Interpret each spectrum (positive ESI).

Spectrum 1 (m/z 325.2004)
pic 209.1166 / 44 (C12H17O3+)
pic 219.0654 / 2
pic 237.1115 / 100 (C13H17O4+ (C5H12O lost))
pic 251.1275 / 3
pic 265.1078 / 2
pic 265.1811 / 3
pic 269.1367 / 14 (C14H21O5+ (C4H8 lost))
pic 293.1740 / 5 (C17H25O4+ (CH4O lost))
Result: Ion C18H29O5+, likely [M+H]+ of C18H28O5; structure open. Elutes at 15.9 min.

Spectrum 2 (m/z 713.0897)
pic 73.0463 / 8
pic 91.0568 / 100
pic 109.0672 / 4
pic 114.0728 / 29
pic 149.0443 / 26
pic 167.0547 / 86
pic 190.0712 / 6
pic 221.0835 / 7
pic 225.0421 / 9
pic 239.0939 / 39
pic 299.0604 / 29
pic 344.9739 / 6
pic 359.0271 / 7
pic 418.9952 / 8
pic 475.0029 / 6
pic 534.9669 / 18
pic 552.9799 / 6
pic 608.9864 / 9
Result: Likely siloxane background ion. Elutes at 11.2 min.

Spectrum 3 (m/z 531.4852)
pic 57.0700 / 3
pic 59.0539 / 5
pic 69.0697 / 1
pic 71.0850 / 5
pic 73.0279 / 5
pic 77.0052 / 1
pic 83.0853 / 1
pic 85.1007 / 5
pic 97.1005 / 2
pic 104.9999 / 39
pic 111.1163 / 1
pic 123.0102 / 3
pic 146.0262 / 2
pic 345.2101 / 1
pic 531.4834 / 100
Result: The ion is C32H64N2NaO2+. Another ion of the same compound would help confirm this. Elutes at 13.0 min.

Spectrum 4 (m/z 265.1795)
pic 61.9926 / 2
pic 153.0541 / 3 (C8H9O3+)
pic 191.1060 / 3 (C12H15O2+ (C4H10O lost))
pic 197.8319 / 2
pic 205.0856 / 4
pic 205.1217 / 2 (C13H17O2+ (C3H8O lost))
pic 209.1165 / 13 (C12H17O3+ (C4H8 lost))
pic 219.1008 / 4
pic 219.1361 / 2 (C14H19O2+ (C2H6O lost))
pic 247.1321 / 2
pic 247.1702 / 2
pic 261.8820 / 2
pic 265.1788 / 100 (C16H25O3+ precursor)
Result: Ion formula probably C16H25O3+. Elutes at 15.5 min.

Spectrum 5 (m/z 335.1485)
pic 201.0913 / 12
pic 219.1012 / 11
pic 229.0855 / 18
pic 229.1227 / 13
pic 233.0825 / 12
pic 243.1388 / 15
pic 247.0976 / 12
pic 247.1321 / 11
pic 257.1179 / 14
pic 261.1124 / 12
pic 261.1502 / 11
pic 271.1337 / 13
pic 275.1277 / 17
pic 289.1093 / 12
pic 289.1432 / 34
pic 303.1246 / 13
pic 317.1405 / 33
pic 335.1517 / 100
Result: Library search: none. No formula scored well. Precursor loses CH2O2 to 289.1432, C2H4O2 to 275.1277. Elutes at 15.7 min.

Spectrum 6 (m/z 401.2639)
pic 114.0908 / 34 (C6H12NO+)
pic 129.0900 / 2
pic 146.1172 / 5 (C7H16NO2+)
pic 241.1893 / 4 (C13H25N2O2+)
pic 242.1742 / 100 (C13H24NO3+)
pic 259.2009 / 12 (C13H27N2O3+)
pic 369.2356 / 7 (C19H33N2O5+ (CH4O lost))
pic 401.2655 / 5 (C20H37N2O6+ precursor)
Result: [M+H]+ of C20H36N2O6; a weak lead is COC(=O)CCCCCNC(=O)CCCCC(=O)NCCCCCC(=O)OC or something close to it. Class: Fatty Acyls. Elutes at 14.8 min.

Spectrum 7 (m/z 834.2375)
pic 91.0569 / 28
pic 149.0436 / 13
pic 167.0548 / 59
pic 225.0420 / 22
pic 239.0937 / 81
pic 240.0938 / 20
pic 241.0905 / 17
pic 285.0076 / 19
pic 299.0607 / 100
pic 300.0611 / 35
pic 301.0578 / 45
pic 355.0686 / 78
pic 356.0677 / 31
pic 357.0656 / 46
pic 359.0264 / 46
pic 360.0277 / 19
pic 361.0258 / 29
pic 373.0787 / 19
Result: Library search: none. No formula scored well. Elutes at 13.9 min.

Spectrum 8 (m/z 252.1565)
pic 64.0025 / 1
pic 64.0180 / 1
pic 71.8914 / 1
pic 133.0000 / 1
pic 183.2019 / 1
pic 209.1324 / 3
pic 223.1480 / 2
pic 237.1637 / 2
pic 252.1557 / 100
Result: Ion formula probably C12H23NNaO3+. Elutes at 13.7 min.

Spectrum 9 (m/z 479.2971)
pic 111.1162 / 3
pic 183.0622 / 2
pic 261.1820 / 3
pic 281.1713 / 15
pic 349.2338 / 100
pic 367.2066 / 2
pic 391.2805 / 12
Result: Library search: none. Candidate ion formulas, none certain: C25H44NaO7+ (100% of fragment height). The first would be C25H44O7 as [M+Na]+. Assuming C25H44NaO7+: main product ions: 391.2805 C22H40NaO4+, 349.2338 C19H34NaO4+, 281.1713 C14H26NaO4+. Elutes at 11.3 min.

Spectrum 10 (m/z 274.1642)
pic 96.0803 / 20 (C6H10N+)
pic 100.0750 / 22 (C5H10NO+)
pic 101.0593 / 13 (C5H9O2+)
pic 114.0908 / 100 (C6H12NO+)
pic 129.0542 / 36 (C6H9O3+)
pic 129.0906 / 22 (C7H13O2+)
pic 146.1168 / 11 (C7H16NO2+)
pic 182.1168 / 19 (C10H16NO2+ (C3H8O3 lost))
pic 192.1009 / 18 (C11H14NO2+ (C2H10O3 lost))
pic 206.1178 / 8
pic 210.1119 / 77 (C11H16NO3+ (C2H8O2 lost))
pic 224.1275 / 19 (C12H18NO3+ (CH6O2 lost))
pic 224.8977 / 14
pic 228.1222 / 40 (C11H18NO4+ (C2H6O lost))
pic 242.1379 / 52 (C12H20NO4+ (CH4O lost))
pic 250.8780 / 7
pic 256.1546 / 10
pic 274.1644 / 10 (C13H24NO5+ precursor)
Result: [M+H]+ of C13H23NO5; a weak lead is 6-[(6-methoxy-6-oxohexyl)amino]-6-oxohexanoic acid, COC(=O)CCCCCNC(=O)CCCCC(=O)O or something close to it. Class: Fatty Acyls. Elutes at 14.3 min.
Structure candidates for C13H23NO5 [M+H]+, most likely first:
  COC(=O)CCCCCNC(=O)CCCC(=O)OC (in silico): 11%
  6-[(6-methoxy-6-oxohexyl)amino]-6-oxohexanoic acid, COC(=O)CCCCCNC(=O)CCCCC(=O)O: 4%
  other: 85%

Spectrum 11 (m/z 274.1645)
pic 96.0802 / 19 (C6H10N+)
pic 100.0751 / 22 (C5H10NO+)
pic 101.0594 / 9 (C5H9O2+)
pic 114.0547 / 10 (C5H8NO2+)
pic 114.0907 / 100 (C6H12NO+)
pic 129.0539 / 28 (C6H9O3+)
pic 129.0903 / 19 (C7H13O2+)
pic 146.1169 / 8 (C7H16NO2+)
pic 182.1168 / 13 (C10H16NO2+ (C3H8O3 lost))
pic 192.1012 / 21 (C11H14NO2+ (C2H10O3 lost))
pic 206.1162 / 8 (C12H16NO2+ (CH8O3 lost))
pic 210.1116 / 68 (C11H16NO3+ (C2H8O2 lost))
pic 224.1275 / 17 (C12H18NO3+ (CH6O2 lost))
pic 228.1222 / 37 (C11H18NO4+ (C2H6O lost))
pic 228.1582 / 7 (C12H22NO3+ (CH2O2 lost))
pic 242.1378 / 54 (C12H20NO4+ (CH4O lost))
pic 256.1537 / 10 (C13H22NO4+ (H2O lost))
pic 274.1631 / 7 (C13H24NO5+ precursor)
Result: [M+H]+ of C13H23NO5; a weak lead is 6-[(6-methoxy-6-oxohexyl)amino]-6-oxohexanoic acid, COC(=O)CCCCCNC(=O)CCCCC(=O)O or something close to it. Class: Fatty Acyls. Elutes at 15.4 min.
Structure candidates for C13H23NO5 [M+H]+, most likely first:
  6-[(6-methoxy-6-oxohexyl)amino]-6-oxohexanoic acid, COC(=O)CCCCCNC(=O)CCCCC(=O)O: 18%
  O=C(O)CCCCCNC(=O)CCCCCC(=O)O (in silico): 4%
  other: 78%

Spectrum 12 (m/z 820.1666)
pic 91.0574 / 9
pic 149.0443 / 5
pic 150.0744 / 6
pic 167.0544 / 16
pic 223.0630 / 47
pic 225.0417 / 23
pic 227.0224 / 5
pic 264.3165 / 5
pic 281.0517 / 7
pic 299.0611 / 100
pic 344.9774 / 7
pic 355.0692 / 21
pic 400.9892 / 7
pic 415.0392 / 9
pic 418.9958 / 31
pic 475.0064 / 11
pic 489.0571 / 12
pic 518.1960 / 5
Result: Likely siloxane background ion. Elutes at 13.5 min.

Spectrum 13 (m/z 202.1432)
pic 86.0595 / 2
pic 114.0908 / 100 (C6H12NO+ (C4H8O2 lost))
pic 129.0902 / 2
pic 146.1169 / 12 (C7H16NO2+ (C3H4O lost))
pic 170.1173 / 6 (C9H16NO2+ (CH4O lost))
pic 202.1434 / 2 (C10H20NO3+ precursor)
Result: Ion C10H20NO3+, likely [M+H]+ of C10H19NO3; structure open. Elutes at 14.4 min.
Structure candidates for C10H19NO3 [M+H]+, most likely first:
  methyl 6-(propanoylamino)hexanoate, CCC(=O)NCCCCCC(=O)OC: 12%
  other: 88%

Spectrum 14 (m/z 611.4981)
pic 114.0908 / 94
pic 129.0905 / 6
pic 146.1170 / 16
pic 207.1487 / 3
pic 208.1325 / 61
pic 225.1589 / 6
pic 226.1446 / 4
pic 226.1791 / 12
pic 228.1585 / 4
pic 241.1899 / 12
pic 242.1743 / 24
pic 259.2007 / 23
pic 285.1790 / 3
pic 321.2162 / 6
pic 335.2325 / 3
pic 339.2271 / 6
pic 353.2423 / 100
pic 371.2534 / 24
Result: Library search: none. Candidate ion formulas, none certain: C35H67N2O6+ (100% of fragment height). Fragments with one fitting formula: 146.1170 C7H16NO2+, 129.0905 C7H13O2+, 114.0908 C6H12NO+. Elutes at 11.1 min.

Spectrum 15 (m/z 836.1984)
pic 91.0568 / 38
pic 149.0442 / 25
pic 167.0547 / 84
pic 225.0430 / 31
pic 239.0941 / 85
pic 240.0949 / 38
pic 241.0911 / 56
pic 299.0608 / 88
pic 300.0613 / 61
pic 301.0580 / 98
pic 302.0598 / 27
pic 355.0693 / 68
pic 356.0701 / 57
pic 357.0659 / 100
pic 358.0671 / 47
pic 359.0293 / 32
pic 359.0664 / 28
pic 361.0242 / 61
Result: Likely siloxane background ion. Elutes at 12.2 min.

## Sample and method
Source given for the study: environmental samples
MS platform: Q Exactive
Setting: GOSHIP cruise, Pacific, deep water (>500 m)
Material: deep seawater dissolved organic matter
Project: Refractory Dissolved Organic Matter Project - Lab
